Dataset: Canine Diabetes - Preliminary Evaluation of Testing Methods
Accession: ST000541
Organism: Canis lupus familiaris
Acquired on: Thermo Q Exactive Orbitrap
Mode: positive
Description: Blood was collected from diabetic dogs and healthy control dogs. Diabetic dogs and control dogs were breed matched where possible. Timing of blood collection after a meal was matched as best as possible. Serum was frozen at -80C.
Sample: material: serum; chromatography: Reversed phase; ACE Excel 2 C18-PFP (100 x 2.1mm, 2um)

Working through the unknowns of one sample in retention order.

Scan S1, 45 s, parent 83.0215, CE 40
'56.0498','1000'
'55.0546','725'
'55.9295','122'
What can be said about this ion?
Tentative composition CH4N2NaO+. The spectrum may be mixed.

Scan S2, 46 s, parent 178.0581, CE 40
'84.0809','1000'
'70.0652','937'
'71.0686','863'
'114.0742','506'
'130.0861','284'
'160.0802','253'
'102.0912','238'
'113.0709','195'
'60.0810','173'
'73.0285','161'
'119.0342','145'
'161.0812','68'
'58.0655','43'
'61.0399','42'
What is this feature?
Composition C6H9N3NaO2+; not identified further. This ion alone may not settle the call. Much of the strong signal is not assigned to this ion. The spectrum may be mixed.

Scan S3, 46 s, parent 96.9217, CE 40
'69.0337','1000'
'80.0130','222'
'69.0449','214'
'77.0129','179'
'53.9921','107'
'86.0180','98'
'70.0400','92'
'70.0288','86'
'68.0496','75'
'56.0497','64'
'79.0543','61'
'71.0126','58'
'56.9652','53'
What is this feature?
Unassigned. The spectrum may be mixed.
